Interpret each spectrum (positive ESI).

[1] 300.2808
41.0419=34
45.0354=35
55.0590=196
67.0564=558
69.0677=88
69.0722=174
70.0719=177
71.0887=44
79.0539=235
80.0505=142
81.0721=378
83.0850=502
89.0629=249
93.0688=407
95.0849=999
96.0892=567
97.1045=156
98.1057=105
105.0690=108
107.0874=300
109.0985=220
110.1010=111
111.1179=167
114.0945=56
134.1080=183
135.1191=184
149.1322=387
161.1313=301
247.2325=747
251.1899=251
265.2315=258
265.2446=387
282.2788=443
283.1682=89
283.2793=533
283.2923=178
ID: Best ion formula, uncertain: C18H36NO2+. What was isolated is the M+2 isotope of that ion. It comes off at 441 s.

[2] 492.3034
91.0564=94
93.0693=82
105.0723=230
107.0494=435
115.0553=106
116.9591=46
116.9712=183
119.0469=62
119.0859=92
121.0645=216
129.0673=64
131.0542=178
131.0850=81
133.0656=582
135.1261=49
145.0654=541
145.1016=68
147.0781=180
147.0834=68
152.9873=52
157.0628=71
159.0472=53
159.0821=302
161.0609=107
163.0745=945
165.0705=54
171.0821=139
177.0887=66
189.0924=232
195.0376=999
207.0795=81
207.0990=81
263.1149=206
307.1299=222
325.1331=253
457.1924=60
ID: By mass alone: 145.1016 C11H13+, 119.0859 C9H11+, 115.0553 C9H7+. It comes off at 442 s.

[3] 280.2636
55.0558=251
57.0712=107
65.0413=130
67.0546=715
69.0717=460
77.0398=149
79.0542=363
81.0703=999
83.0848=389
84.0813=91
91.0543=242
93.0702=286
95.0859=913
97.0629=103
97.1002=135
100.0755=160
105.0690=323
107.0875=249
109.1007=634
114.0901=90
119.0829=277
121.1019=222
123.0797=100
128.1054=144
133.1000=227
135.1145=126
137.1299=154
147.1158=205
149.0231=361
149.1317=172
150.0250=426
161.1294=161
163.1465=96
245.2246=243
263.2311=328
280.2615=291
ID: A weak lead: FA 18:2 amide, C18H33NO, [M+H]+. Estimated probability 0.65. It comes off at 442 s.
Annotated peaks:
  280.2615: C18H34NO+ precursor
  245.2246: C18H29+ (H2O + NH3 lost)
  149.1317: C11H17+
  147.1158: C11H15+
  133.1000: C10H13+
  123.0797: C8H11O+
  121.1019: C9H13+
  114.0901: C6H12NO+
  109.1007: C8H13+
  105.0690: C8H9+
  100.0755: C5H10NO+
  97.1002: C7H13+
  95.0859: C7H11+
  93.0702: C7H9+
  91.0543: C7H7+
  84.0813: C5H10N+
  83.0848: C6H11+
  81.0703: C6H9+
  79.0542: C6H7+
  77.0398: C6H5+
  67.0546: C5H7+
  57.0712: C4H9+
  55.0558: C4H7+

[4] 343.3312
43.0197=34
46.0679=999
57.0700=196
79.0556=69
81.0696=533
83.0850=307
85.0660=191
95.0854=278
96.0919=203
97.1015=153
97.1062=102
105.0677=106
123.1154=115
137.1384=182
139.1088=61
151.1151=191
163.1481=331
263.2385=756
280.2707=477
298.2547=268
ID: Best ion formula, uncertain: C20H43N2O2+. This ion alone may not settle the call. It comes off at 442 s.

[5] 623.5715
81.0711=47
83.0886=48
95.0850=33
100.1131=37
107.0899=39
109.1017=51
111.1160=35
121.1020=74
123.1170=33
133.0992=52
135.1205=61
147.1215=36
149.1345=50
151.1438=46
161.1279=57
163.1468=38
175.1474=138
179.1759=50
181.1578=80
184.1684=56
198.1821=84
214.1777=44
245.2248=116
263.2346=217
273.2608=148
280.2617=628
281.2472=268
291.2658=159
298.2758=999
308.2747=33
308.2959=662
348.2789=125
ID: By mass alone: 121.1020 C9H13+, 109.1017 C8H13+. It comes off at 443 s.

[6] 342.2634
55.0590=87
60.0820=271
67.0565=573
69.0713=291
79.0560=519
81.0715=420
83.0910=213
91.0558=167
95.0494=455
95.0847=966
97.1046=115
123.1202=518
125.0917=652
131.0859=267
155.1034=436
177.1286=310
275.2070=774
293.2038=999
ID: Best ion formula, uncertain: C19H36NO4+. It comes off at 444 s.

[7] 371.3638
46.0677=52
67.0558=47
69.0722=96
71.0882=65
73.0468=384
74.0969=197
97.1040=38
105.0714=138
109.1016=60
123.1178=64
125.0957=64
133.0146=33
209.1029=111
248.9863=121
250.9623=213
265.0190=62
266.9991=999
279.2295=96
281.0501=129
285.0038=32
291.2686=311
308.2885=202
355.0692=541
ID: By mass alone: 123.1178 C9H15+, 109.1016 C8H13+, 74.0969 C4H12N+. It comes off at 444 s.

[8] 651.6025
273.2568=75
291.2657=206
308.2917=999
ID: Best ion formula, uncertain: C40H79N2O4+. Much of the strong signal is not assigned to this ion. It comes off at 444 s.

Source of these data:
Source given for the study: unidentified soil organisms
MS platform: TripleTOF 5600
Study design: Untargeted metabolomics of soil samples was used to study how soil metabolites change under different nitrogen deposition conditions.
Method: positive mode, TripleTOF 5600
Material: soil
Data set: Nitrogen deposition soil samples
Keywords: untargeted soil metabolomics
Repository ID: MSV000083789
